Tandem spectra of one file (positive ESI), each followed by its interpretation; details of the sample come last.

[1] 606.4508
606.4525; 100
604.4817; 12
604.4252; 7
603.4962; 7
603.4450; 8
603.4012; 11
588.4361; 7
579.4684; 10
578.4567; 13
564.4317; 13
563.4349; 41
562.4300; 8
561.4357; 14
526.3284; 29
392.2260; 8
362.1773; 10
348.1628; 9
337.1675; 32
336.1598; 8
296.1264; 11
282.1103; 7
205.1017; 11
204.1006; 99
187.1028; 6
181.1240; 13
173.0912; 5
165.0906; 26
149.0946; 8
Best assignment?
Precursor loses CO to 578.4567. Low-mass fragments fit 173.0912 C7H13N2O3+. Observed at 13.5 min.

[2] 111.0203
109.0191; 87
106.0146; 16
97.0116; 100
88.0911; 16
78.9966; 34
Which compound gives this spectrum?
The ion is C2H8O3P+. A better scan would help confirm this. Some main peaks are unassigned, so the spectrum may be mixed. Observed at 13.7 min.

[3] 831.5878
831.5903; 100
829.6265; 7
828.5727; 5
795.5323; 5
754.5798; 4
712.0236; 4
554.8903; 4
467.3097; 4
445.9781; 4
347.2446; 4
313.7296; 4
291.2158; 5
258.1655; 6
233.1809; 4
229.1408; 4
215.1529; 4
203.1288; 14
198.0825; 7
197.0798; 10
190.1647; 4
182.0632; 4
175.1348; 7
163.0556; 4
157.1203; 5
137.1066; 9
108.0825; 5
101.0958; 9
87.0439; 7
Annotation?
Low-mass fragments fit 137.1066 C8H13N2+, 101.0958 C6H13O+, 87.0439 C4H7O2+. Observed at 13.7 min.

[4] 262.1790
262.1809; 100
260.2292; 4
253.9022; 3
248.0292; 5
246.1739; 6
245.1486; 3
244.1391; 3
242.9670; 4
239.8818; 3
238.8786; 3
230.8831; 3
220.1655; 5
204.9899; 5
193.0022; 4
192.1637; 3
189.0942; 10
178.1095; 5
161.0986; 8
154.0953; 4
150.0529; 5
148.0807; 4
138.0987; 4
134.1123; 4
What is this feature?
The ion is C16H24NO2+. A better scan would help confirm this. Observed at 13.8 min.

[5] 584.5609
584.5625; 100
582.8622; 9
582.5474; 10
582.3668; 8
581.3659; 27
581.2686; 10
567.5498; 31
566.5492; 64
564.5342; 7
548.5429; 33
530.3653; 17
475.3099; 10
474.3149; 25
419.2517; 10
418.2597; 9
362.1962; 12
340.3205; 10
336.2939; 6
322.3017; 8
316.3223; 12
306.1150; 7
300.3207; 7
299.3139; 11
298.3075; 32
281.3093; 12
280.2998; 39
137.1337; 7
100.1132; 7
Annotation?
C36H74NO4+; most likely C36H73NO4 as [M+H]+. No structure assigned. Observed at 13.8 min.

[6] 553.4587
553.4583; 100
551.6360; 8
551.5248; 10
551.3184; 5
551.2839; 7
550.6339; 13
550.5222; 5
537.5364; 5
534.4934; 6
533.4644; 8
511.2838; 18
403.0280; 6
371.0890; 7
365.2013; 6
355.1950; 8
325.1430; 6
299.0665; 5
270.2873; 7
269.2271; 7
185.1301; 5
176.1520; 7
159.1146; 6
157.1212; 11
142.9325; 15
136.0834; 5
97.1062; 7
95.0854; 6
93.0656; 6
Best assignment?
Low-mass fragments fit 95.0854 C7H11+. Observed at 14.0 min.

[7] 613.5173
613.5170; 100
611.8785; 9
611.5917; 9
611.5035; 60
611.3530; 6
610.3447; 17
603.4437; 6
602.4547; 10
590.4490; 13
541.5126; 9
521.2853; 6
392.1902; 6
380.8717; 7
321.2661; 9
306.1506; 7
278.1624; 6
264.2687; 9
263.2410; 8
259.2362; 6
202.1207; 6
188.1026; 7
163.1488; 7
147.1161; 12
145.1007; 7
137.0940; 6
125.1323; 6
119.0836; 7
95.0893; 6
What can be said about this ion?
Ion formula probably C40H69O4+. Observed at 14.1 min.

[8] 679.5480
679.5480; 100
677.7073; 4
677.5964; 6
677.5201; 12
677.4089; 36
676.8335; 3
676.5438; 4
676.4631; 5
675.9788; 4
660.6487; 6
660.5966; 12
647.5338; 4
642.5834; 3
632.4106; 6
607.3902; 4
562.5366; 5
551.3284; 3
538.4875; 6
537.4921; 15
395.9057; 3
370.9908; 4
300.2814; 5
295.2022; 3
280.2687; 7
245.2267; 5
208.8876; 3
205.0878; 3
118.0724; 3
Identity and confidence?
Unassigned. Observed at 14.2 min.

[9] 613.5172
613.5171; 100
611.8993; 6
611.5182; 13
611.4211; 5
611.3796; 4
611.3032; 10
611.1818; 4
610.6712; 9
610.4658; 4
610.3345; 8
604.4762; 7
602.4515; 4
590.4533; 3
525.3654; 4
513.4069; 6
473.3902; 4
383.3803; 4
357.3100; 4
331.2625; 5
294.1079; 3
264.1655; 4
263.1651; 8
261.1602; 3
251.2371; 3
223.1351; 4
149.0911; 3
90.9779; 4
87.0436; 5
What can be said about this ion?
Low-mass fragments fit 149.0911 C5H13N2O3+, 87.0436 C4H7O2+. Observed at 14.6 min.

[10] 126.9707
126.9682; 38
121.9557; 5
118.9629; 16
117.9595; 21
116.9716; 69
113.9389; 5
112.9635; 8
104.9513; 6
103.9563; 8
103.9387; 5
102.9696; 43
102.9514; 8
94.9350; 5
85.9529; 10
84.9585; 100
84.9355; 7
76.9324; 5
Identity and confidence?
Likely inorganic or metal-containing ion. (p = 0.80). Observed at 14.8 min.

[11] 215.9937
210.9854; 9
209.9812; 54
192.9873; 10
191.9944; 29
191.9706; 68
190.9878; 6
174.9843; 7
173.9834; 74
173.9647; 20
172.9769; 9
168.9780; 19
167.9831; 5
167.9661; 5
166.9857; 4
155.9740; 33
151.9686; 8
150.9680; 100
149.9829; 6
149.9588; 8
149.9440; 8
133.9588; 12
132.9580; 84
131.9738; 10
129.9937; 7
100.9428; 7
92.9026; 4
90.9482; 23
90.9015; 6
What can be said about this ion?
Likely inorganic or metal-containing ion. (p = 0.80). Observed at 15.0 min.

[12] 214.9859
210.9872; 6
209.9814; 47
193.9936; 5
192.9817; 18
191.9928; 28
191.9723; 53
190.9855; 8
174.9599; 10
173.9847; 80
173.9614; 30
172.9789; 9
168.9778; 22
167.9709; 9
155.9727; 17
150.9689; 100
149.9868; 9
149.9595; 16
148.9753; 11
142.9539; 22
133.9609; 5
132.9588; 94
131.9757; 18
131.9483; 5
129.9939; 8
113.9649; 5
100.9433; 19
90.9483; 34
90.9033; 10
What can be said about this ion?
Likely inorganic or metal-containing ion. (p = 0.80). Observed at 15.0 min.

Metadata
Organism: Mus musculus
Mass spectrometer: maXis
Preparation in this study: Tissue and fecal extracts in solvent, with extraction solvent blanks, pooled QC and dilution series; LC-MS on a maXis QTOF.
Study: CalTech murine model autism study
Tags: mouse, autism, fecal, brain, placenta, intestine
